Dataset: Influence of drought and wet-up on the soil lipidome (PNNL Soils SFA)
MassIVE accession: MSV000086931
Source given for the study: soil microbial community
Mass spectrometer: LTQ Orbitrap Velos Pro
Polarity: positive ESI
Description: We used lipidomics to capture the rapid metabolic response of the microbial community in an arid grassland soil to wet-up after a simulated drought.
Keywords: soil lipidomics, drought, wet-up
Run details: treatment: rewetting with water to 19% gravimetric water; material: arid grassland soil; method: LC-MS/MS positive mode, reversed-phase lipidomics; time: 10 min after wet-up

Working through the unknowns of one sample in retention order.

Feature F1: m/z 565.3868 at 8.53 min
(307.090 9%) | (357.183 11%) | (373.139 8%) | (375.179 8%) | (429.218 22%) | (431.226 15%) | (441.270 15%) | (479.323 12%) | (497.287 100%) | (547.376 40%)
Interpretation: Tentative composition C36H53O5+. This scan alone may not settle the call. Some main peaks are unassigned, so the spectrum may be mixed.

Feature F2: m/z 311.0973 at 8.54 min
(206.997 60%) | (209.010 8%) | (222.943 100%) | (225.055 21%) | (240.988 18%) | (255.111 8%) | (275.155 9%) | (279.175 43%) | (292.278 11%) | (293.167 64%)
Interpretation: Likely siloxane background ion. This scan alone may not settle the call. Confidence 0.93.

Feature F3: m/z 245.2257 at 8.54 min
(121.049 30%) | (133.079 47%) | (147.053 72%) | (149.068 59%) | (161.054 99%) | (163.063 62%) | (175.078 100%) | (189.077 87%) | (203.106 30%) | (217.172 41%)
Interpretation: Ion formula C18H29+; adduct and structure open. This scan alone may not settle the call. Some main peaks are unassigned, so the spectrum may be mixed.

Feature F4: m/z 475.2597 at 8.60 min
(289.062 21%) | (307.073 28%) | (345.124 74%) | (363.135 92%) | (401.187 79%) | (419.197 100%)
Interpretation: Mass differences fit C4H8 to 419.197. Ranked ion formulas (unconfirmed): C27H40O5P+ 0.52. If right, neutral C27H39O5P, [M+H]+. Assuming C27H40O5P+: peaks explained: 419.197 C23H32O5P+, 401.187 C23H30O4P+, 363.135 C19H24O5P+, 345.124 C19H22O4P+, 307.073 C15H16O5P+, 289.062 C15H14O4P+.

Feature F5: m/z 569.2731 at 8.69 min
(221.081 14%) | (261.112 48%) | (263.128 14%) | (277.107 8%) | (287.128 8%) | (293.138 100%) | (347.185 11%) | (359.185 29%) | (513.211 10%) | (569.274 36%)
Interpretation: Ranked ion formulas (unconfirmed): C32H41O9+ 0.77. If right, neutral C32H40O9, [M+H]+. Assuming C32H41O9+: peaks explained: 513.211 C28H33O9+, 359.185 C21H27O5+, 347.185 C20H27O5+, 293.138 C16H21O5+, 287.128 C17H19O4+, 277.107 C15H17O5+, 263.128 C15H19O4+, 261.112 C15H17O4+, 221.081 C12H13O4+.

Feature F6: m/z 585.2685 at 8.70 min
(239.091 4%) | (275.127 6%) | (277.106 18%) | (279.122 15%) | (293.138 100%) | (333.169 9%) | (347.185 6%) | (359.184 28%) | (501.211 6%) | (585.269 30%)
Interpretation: Possibly a dimer of the ion at 293.138. Ranked ion formulas (unconfirmed): C32H41O10+ 0.87. If right, neutral C32H40O10, [M+H]+. Assuming C32H41O10+: fragments: 501.211 C27H33O9+, 359.184 C21H27O5+, 347.185 C20H27O5+, 333.169 C19H25O5+, 293.138 C16H21O5+, 279.122 C15H19O5+, 277.106 C15H17O5+, 275.127 C16H19O4+, 239.091 C12H15O5+.

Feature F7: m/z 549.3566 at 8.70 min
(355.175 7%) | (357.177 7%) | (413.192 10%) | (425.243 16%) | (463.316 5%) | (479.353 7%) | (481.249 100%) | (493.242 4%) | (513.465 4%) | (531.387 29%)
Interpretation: Tentative composition C36H45N4O+. This scan alone may not settle the call. Some main peaks are unassigned, so the spectrum may be mixed.

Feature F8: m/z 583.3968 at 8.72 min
(135.117 14%) C10H15+ | (219.101 11%) C13H15O3+ | (235.096 11%) C13H15O4+ | (289.143 14%) C17H21O4+ | (291.159 21%) C17H23O4+ | (307.153 33%) C17H23O5+ | (355.190 15%) C22H27O4+ | (357.205 16%) C22H29O4+ | (373.200 17%) C22H29O5+ | (391.211 100%) C22H31O6+
Interpretation: Ion C36H55O6+, likely [M+H]+ of C36H54O6; structure open. Confidence 0.88.

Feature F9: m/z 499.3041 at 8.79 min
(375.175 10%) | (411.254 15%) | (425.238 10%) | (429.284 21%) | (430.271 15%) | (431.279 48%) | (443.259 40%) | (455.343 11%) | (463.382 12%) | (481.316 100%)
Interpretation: Tentative composition C30H43O6+. This scan alone may not settle the call. Some main peaks are unassigned, so the spectrum may be mixed.

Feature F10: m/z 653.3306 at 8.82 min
(277.106 23%) | (279.122 16%) | (287.127 17%) | (293.138 100%) | (294.181 13%) | (343.190 16%) | (359.185 61%) | (513.211 30%) C24H34N4NaO5S+ | (569.277 15%) | (585.267 19%) C28H42N4NaO6S+
Interpretation: Tentative composition C33H50N4NaO6S+. This scan alone may not settle the call. Confidence 0.65.
Ranked candidates for C33H50N4O6S [M+Na]+: Remikiren, CC(C)(C)S(=O)(=O)CC(Cc1ccccc1)C(=O)NC(Cc1cnc[nH]1)C(=O)NC(CC1CCCCC1)C(O)C(O)C1CC1 0.29; other 0.71

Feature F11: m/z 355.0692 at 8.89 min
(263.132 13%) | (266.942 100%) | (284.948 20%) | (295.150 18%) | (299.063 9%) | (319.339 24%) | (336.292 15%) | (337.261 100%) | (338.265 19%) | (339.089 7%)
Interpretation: Likely siloxane background ion. This scan alone may not settle the call. Confidence 0.93.

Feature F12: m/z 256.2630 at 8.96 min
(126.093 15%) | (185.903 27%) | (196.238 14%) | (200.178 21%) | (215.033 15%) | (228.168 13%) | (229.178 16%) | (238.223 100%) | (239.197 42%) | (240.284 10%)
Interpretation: Tentative composition C16H34NO+. Some main peaks are unassigned, so the spectrum may be mixed.

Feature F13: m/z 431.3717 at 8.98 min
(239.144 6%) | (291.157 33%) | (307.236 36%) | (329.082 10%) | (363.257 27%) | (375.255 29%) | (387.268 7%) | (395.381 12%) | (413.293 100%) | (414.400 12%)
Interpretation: Tentative composition C25H51O5+. Another ion of the same compound would help confirm this. Some main peaks are unassigned, so the spectrum may be mixed.

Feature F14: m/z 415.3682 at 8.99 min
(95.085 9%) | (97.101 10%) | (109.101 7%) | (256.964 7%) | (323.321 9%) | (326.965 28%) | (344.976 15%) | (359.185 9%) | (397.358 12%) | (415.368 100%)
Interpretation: Tentative composition C25H49O4+. The selected precursor is its M+2 isotope peak.

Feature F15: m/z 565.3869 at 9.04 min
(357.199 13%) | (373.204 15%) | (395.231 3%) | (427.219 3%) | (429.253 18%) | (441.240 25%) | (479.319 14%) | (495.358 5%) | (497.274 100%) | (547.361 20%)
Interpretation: Tentative composition C36H53O5+. This scan alone may not settle the call. Some main peaks are unassigned, so the spectrum may be mixed.

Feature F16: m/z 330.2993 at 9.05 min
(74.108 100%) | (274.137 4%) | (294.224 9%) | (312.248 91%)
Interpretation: Tentative composition C19H40NO3+. Some main peaks are unassigned, so the spectrum may be mixed.

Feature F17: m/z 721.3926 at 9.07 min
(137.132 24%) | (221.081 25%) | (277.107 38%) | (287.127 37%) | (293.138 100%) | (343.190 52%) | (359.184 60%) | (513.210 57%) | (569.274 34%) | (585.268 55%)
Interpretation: Ranked ion formulas (unconfirmed): C42H57O10+ 0.73. If right, neutral C42H56O10, [M+H]+. Assuming C42H57O10+: main product ions: 585.268 C32H41O10+, 569.274 C32H41O9+, 513.210 C28H33O9+, 359.184 C21H27O5+, 343.190 C21H27O4+, 293.138 C16H21O5+, 287.127 C17H19O4+, 277.107 C15H17O5+, 221.081 C12H13O4+, 137.132 C10H17+.

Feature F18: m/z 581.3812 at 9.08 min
(289.143 26%) C17H21O4+ | (307.153 33%) C17H23O5+ | (355.190 25%) C22H27O4+ | (359.184 36%) C21H27O5+ | (373.200 24%) C22H29O5+ | (377.195 100%) C21H29O6+ | (389.194 57%) C22H29O6+ | (509.325 22%) C32H45O5+ | (513.321 23%) C31H45O6+ | (581.381 43%) C36H53O6+ (precursor)
Interpretation: Tentative composition C36H53O6+. Confidence 0.88.

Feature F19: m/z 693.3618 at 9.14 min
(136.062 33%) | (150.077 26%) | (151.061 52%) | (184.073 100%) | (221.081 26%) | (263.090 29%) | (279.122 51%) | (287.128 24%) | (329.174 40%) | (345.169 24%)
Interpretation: Small ions: 151.061 C6H7N4O+, 136.062 C5H6N5+.

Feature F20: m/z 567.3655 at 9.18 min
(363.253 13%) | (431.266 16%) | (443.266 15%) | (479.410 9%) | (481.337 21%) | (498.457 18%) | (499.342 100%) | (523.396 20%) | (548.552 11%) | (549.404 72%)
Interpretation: Tentative composition C35H51O6+. This scan alone may not settle the call. Some main peaks are unassigned, so the spectrum may be mixed.

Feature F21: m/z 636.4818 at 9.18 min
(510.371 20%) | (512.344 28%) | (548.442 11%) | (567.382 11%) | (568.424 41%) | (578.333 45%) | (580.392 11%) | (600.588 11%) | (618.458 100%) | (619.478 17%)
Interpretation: Tentative composition C37H66NO7+. This scan alone may not settle the call.

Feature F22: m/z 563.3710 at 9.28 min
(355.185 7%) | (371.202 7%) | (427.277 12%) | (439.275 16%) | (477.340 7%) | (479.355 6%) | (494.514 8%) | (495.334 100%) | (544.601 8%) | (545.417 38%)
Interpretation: Tentative composition C36H51O5+. Another ion of the same compound would help confirm this. Some main peaks are unassigned, so the spectrum may be mixed.

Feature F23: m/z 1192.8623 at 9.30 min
(536.476 21%) | (603.488 4%) | (621.508 47%) | (706.498 100%) | (819.623 56%) | (890.692 49%) | (975.693 50%) | (1060.743 17%) C54H98N11O10+ | (1117.921 46%) | (1174.954 14%)
Interpretation: Ion C61H114N11O12+, likely [M+H]+ of C61H113N11O12; structure open. This scan alone may not settle the call. Confidence 0.86.
Ranked candidates for C61H113N11O12 [M+H]+: CCCCCCCCC(C)C(=O)N1CCCC1C(=O)NC(CC(C)CC(O)CCCC)C(=O)NC(C)C(=O)NC(C)(C)C(=O)NC(C)(C)C(=O)NC(C(=O)NC(C)C(=O)NC(C)(C)C(=O)NC(C)(C)C(=O)NC(C)CN(C)CCO)C(C)CC (in silico) 0.13; other 0.87

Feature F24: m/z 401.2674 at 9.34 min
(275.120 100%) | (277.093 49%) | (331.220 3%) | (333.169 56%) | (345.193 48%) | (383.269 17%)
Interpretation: Tentative composition C25H37O4+. Some main peaks are unassigned, so the spectrum may be mixed.

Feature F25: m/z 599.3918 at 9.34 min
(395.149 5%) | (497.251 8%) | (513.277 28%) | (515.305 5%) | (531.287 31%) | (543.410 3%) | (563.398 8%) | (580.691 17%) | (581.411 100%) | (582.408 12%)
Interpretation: Tentative composition C36H55O7+. This scan alone may not settle the call. Some main peaks are unassigned, so the spectrum may be mixed.

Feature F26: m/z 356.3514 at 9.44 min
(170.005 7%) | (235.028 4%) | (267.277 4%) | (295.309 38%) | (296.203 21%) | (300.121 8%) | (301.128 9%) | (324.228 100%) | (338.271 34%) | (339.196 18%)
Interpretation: Tentative composition C22H46NO2+. Some main peaks are unassigned, so the spectrum may be mixed.

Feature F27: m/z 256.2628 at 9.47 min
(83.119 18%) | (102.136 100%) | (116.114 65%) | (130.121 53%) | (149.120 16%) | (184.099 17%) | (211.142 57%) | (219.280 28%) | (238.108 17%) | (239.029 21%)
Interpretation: Tentative composition C16H34NO+. This scan alone may not settle the call. Some main peaks are unassigned, so the spectrum may be mixed.

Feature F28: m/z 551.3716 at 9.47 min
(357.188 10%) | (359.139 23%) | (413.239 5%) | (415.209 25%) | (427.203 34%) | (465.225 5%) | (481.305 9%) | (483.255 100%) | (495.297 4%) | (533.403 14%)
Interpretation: Tentative composition C35H51O5+. This scan alone may not settle the call. Some main peaks are unassigned, so the spectrum may be mixed.

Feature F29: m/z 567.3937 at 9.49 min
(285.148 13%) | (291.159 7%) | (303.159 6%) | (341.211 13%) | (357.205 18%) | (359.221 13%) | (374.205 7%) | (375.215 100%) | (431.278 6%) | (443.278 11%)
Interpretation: Tentative composition C36H53O5+. The selected precursor is its M+2 isotope peak. Confidence 0.63.

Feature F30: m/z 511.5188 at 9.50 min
(99.044 31%) C5H7O2+ | (135.116 9%) C10H15+ | (256.263 100%) C16H34NO+ | (291.122 13%) | (307.116 7%) | (307.152 10%) | (409.233 8%) | (439.245 7%) | (455.238 11%) | (493.290 20%)
Interpretation: Tentative composition C32H67N2O2+. Confidence 0.64.

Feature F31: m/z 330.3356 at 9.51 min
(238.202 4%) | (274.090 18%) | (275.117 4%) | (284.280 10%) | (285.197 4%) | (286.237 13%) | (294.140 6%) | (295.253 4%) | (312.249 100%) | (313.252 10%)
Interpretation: Tentative composition C20H44NO2+.

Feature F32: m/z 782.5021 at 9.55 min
(181.064 12%) C13H9O+ | (184.988 12%) | (199.026 24%) | (365.257 11%) | (369.190 21%) C19H29O7+ | (383.183 100%) C23H27O5+ | (567.312 27%) | (581.398 16%) | (764.591 53%) | (765.463 20%)
Interpretation: Ion formula C42H72NO12+; adduct and structure open. This scan alone may not settle the call. Confidence 0.98.

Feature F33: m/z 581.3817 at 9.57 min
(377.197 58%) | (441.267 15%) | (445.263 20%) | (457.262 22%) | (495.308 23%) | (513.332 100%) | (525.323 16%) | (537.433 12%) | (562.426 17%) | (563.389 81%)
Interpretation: Tentative composition C36H53O6+. This scan alone may not settle the call.

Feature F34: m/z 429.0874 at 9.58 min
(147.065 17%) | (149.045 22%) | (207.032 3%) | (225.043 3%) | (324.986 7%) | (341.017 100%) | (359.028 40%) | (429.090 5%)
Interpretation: Likely siloxane background ion. Confidence 0.95.
